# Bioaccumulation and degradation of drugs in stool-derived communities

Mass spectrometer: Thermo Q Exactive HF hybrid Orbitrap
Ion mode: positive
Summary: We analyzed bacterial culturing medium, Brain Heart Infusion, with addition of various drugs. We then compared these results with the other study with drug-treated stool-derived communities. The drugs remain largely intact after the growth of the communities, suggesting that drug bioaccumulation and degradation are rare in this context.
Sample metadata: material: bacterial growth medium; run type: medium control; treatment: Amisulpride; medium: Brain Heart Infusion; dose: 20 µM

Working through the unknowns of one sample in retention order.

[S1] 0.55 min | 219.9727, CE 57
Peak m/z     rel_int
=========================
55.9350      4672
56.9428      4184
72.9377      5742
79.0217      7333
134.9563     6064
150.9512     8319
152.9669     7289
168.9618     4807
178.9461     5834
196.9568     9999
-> Likely inorganic or metal-containing ion. Confidence 0.80.

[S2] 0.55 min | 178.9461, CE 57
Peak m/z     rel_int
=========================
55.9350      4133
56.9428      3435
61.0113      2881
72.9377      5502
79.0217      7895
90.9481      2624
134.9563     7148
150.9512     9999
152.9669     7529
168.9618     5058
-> Likely inorganic or metal-containing ion. Confidence 0.80.

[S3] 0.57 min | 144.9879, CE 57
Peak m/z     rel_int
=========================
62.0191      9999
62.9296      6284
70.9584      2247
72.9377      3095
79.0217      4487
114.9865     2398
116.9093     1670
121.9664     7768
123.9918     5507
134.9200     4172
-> Likely inorganic or metal-containing ion. Confidence 0.80.

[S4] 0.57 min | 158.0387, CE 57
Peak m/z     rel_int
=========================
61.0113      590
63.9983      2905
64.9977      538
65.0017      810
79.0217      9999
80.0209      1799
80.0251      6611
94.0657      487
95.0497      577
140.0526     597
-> Composition C4H13O2S2+; not identified further. The selected precursor is its M+1 isotope peak. Confidence 0.96.

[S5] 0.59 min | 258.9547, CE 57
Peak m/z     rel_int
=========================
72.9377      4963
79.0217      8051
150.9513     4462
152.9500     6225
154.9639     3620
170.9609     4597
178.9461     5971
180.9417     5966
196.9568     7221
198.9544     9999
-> Likely inorganic or metal-containing ion. Confidence 0.80.

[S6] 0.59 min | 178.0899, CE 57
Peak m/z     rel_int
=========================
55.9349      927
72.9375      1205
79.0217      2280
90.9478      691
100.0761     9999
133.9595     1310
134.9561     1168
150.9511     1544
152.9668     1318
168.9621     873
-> C7H16NO2S+; most likely C7H15NO2S as [M+H]+. No structure assigned. This scan alone may not settle the call. Confidence 0.89.
Assigned peaks: 79.0217 = C2H7OS+ (C5H9NO lost) | 100.0761 = C5H10NO+ (C2H6OS lost)

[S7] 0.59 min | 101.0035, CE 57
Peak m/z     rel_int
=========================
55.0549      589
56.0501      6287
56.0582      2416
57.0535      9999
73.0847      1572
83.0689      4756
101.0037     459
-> Tentative composition C2H6NaOS+. Another ion of the same compound would help confirm this.

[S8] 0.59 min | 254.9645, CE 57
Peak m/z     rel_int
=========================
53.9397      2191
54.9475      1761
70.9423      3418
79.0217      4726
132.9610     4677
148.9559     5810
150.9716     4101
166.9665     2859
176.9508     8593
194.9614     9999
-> Likely inorganic or metal-containing ion. Confidence 0.80.

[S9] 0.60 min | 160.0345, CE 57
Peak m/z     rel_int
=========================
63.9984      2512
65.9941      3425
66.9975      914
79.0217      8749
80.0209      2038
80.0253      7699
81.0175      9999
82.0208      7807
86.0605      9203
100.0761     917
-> Unassigned.

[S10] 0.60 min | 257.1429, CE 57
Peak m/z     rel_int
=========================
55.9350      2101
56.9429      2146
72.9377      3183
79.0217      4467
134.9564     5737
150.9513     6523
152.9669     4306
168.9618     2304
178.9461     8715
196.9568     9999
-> Likely inorganic or metal-containing ion. Confidence 0.80. The spectrum may be mixed.

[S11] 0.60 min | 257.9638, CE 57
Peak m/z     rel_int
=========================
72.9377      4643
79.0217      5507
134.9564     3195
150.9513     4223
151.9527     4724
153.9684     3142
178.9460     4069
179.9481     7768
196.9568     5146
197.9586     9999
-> Likely inorganic or metal-containing ion. Confidence 0.80.

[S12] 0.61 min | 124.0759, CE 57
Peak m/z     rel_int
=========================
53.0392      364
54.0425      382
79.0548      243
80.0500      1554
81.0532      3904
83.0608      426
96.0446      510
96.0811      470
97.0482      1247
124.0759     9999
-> C7H10NO+; most likely C7H9NO as [M+H]+. No structure assigned. The spectrum may be mixed.

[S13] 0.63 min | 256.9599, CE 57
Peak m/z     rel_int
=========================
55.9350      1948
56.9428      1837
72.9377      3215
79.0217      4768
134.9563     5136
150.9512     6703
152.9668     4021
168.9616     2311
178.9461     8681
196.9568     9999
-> Likely inorganic or metal-containing ion. Confidence 0.80.

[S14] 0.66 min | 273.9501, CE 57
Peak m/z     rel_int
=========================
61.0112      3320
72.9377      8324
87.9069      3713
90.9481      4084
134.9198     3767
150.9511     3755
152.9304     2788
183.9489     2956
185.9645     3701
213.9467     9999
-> Likely inorganic or metal-containing ion. Confidence 0.80.

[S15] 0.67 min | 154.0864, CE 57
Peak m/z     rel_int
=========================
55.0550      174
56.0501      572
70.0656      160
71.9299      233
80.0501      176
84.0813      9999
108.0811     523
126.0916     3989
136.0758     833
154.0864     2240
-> C8H12NO2+; most likely C8H11NO2 as [M+H]+. No structure assigned. Confidence 0.73.
Assigned peaks: 56.0501 = C3H6N+ (C5H6O2 lost) | 84.0813 = C5H10N+ (C3H2O2 lost) | 108.0811 = C7H10N+ (CH2O2 lost) | 126.0916 = C7H12NO+ (CO lost) | 136.0758 = C8H10NO+ (H2O lost) | 154.0864 = C8H12NO2+ (precursor)

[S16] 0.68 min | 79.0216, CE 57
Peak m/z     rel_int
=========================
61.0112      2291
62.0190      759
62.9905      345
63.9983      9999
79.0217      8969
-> Best structure, with high confidence: Dimethyl sulfoxide, C[S+](C)[O-] (C2H6OS, [M+H]+). Confidence 0.90.
Candidates for C2H6OS [M+H]+, with the chance of each: Dimethyl sulfoxide, C[S+](C)[O-] (90%) | none of these (10%)
Assigned peaks: 61.0112 = C2H5S+ (H2O lost) | 79.0217 = C2H7OS+ (precursor)

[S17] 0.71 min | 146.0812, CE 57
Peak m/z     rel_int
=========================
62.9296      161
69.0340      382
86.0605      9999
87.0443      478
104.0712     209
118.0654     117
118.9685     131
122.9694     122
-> Likely 4-acetamidobutanoate, CC(=O)NCCCC(=O)O (C6H11NO3, [M+H]+). Confidence 0.76.
Candidates for C6H11NO3 [M+H]+, with the chance of each: 4-acetamidobutanoate, CC(=O)NCCCC(=O)O (76%) | none of these (24%)
Assigned peaks: 86.0605 = C4H8NO+ (*CCNC(C)=O) | 87.0443 = C4H7O2+ (*CCCC(=O)O)

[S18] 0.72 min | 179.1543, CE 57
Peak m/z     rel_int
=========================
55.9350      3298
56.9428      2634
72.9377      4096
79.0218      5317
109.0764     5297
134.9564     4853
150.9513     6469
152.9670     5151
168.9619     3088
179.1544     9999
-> Tentative composition C11H19N2+. Much of the strong signal is not assigned to this ion.

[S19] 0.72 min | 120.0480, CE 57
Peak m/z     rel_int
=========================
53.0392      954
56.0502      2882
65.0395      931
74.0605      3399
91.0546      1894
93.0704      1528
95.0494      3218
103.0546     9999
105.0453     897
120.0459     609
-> Composition C4H10NOS+; not identified further. Another ion of the same compound would help confirm this.

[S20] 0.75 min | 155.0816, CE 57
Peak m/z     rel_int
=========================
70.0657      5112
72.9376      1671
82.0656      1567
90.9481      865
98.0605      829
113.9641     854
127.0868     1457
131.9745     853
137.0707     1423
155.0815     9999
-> [M+H]+ of C7H10N2O2; probably Cyclo-prolylglycine, O=C1NCC(=O)N2CCCC12 or a near isomer. Confidence 0.79.
Candidates for C7H10N2O2 [M+H]+, with the chance of each: Cyclo-prolylglycine, O=C1NCC(=O)N2CCCC12 (79%) | none of these (21%)
Assigned peaks: 70.0657 = C4H8N+ (C3H3NO2 lost) | 82.0656 = C5H8N+ (C2H3NO2 lost) | 98.0605 = C5H8NO+ (C2H3NO lost) | 127.0868 = C6H11N2O+ (CO lost) | 137.0707 = C7H9N2O+ (H2O lost) | 155.0815 = C7H11N2O2+ (precursor)

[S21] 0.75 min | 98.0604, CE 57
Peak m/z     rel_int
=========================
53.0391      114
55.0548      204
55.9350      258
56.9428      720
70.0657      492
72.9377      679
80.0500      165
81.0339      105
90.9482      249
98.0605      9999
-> Composition C5H8NO+; not identified further. May be an in-source fragment.

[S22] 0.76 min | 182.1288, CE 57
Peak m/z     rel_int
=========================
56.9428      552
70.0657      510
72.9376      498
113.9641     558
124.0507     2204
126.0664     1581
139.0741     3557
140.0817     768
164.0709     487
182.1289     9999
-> C9H16N3O+; most likely C9H15N3O as [M+H]+. No structure assigned. Confidence 0.86.
Assigned peaks: 70.0657 = C4H8N+ | 124.0507 = C5H6N3O+ (C4H10 lost) | 126.0664 = C5H8N3O+ (C4H8 lost) | 139.0741 = C6H9N3O+• | 140.0817 = C6H10N3O+ (C3H6 lost) | 182.1289 = C9H16N3O+ (precursor)

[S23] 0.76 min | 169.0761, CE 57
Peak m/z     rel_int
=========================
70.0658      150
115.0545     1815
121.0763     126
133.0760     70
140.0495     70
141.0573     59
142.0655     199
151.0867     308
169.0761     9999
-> [M+H]+ of C11H8N2; a weak lead is Norharman, c1ccc2c(c1)[nH]c1cnccc12 or something close to it. Confidence 0.54.
Candidates for C11H8N2 [M+H]+, with the chance of each: Norharman, c1ccc2c(c1)[nH]c1cnccc12 (38%) | 5-Carboline, c1ccc2c(c1)[nH]c1ccncc12 (4%) | none of these (58%)
Assigned peaks: 115.0545 = C9H7+ (C2H2N2 lost) | 142.0655 = C10H8N+ (HCN lost) | 169.0761 = C11H9N2+ (precursor)

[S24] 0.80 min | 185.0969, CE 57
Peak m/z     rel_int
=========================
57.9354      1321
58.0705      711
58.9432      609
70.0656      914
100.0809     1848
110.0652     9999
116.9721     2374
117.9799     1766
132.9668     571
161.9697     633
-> Losses from the precursor: C2H5NO2 to 110.0652. The spectrum may be mixed.

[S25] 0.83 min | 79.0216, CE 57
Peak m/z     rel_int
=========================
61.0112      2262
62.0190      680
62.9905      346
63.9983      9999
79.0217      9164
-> Best structure, with high confidence: Dimethyl sulfoxide, C[S+](C)[O-] (C2H6OS, [M+H]+). Confidence 0.90.
Candidates for C2H6OS [M+H]+, with the chance of each: Dimethyl sulfoxide, C[S+](C)[O-] (90%) | none of these (10%)
Assigned peaks: 61.0112 = C2H5S+ (H2O lost) | 79.0217 = C2H7OS+ (precursor)

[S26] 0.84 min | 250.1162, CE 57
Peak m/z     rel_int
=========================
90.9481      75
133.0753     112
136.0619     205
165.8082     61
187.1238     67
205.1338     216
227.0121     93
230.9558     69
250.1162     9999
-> Composition C10H17N3NaO3+; not identified further. Another ion of the same compound would help confirm this.

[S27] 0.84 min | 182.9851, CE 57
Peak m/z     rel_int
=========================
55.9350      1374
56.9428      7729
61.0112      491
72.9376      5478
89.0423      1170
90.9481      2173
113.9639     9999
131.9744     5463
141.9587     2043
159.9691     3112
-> Likely inorganic or metal-containing ion. Confidence 0.80.

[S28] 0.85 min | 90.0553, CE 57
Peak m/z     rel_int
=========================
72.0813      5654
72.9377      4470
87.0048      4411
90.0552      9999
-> Tentative composition C3H8NO2+. Much of the strong signal is not assigned to this ion.

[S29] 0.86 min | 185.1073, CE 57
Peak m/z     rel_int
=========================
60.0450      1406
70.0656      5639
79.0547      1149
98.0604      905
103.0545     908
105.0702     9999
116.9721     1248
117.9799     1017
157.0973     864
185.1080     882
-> [M]+ of C12H13N2; a weak lead is 1-[(3-methylphenyl)methyl]pyrazin-1-ium, Cc1cccc(C[n+]2ccncc2)c1 or something close to it. Confidence 0.52. The spectrum may be mixed.
Candidates for C12H13N2 [M]+, with the chance of each: 1-[(3-methylphenyl)methyl]pyrazin-1-ium, Cc1cccc(C[n+]2ccncc2)c1 (43%) | 1-[(4-methylphenyl)methyl]pyrazin-1-ium, Cc1ccc(C[n+]2ccncc2)cc1 (14%) | 1-[(2-methylphenyl)methyl]pyrazin-1-ium, Cc1ccccc1C[n+]1ccncc1 (7%) | 1-(2-phenylethyl)pyrazin-1-ium, c1ccc(CC[n+]2ccncc2)cc1 (4%) | none of these (32%)
Assigned peaks: 70.0656 = C4H8N+ | 79.0547 = C6H7+ | 103.0545 = C8H7+ (C4H6N2 lost) | 105.0702 = C8H9+ (C4H4N2 lost) | 185.1080 = C12H13N2+ (precursor)

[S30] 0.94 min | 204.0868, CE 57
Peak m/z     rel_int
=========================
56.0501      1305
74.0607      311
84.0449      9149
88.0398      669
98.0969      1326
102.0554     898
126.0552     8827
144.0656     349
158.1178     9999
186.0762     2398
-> Composition C8H14NO5+; not identified further. Confidence 1.00.
Candidates, with the chance of each: N-acetylglucosamine, CC(=O)NC1C(O)OC(CO)C(O)C1O as [M+H-H2O]+ (21%) | CC1=NC2C(O1)OC(CO)C(O)C2O as [M+H]+ (7%) | CC(=O)NC1C2OCC(O2)C(O)C1O as [M+H]+ (6%) | 2-Acetamidoglucal, CC(=O)NC1=COC(CO)C(O)C1O as [M+H]+ (3%) | none of these (63%)
Assigned peaks: 56.0501 = C3H6N+ | 84.0449 = C4H6NO+ | 88.0398 = C3H6NO2+ | 98.0969 = C6H12N+ | 102.0554 = C4H8NO2+ | 126.0552 = C6H8NO2+ (C2H6O3 lost) | 186.0762 = C8H12NO4+ (H2O lost)

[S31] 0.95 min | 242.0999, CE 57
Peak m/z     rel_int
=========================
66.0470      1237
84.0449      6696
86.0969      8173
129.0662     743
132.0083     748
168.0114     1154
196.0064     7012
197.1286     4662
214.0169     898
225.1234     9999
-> Composition C9H17NNaO5+; not identified further. Another ion of the same compound would help confirm this. The spectrum may be mixed.

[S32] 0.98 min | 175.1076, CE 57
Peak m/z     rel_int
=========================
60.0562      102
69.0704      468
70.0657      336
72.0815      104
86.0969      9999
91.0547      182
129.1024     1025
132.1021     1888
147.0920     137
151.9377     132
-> [M+H]+ of C7H14N2O3; a weak lead is 2-(carbamoylamino)-3-methylpentanoic acid, CCC(C)C(NC(N)=O)C(=O)O or something close to it. Class: Carboxylic acids and derivatives. Confidence 0.51.
Candidates for C7H14N2O3 [M+H]+, with the chance of each: 2-(carbamoylamino)-3-methylpentanoic acid, CCC(C)C(NC(N)=O)C(=O)O (40%) | CC(C)CC(NC(N)=O)C(=O)O (4%) | none of these (56%)
Assigned peaks: 69.0704 = C5H9+ | 86.0969 = C5H12N+ (C2H3NO3 lost) | 129.1024 = C6H13N2O+ (CH2O2 lost) | 132.1021 = C6H14NO2+ (HNCO lost)

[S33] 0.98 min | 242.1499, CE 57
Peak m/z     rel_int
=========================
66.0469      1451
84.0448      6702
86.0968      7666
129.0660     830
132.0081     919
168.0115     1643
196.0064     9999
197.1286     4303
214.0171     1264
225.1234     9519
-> Tentative composition C11H20N3O3+. Another ion of the same compound would help confirm this. Confidence 0.89.
Assigned peaks: 84.0448 = C4H6NO+ | 86.0968 = C5H12N+ | 129.0660 = C5H9N2O2+ | 197.1286 = C10H17N2O2+ (CH3NO lost) | 225.1234 = C11H17N2O3+ (NH3 lost)

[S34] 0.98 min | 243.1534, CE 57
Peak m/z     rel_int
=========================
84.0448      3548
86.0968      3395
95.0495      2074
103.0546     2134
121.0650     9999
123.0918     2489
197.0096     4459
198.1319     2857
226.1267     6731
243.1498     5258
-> [M+H]+ of C11H19N3O3; a weak lead is CC(C)CC1NC(=O)C(CCC(N)=O)NC1=O or something close to it. Class: Carboxylic acids and derivatives. The selected precursor is its M+1 isotope peak. Confidence 0.57. The spectrum may be mixed.
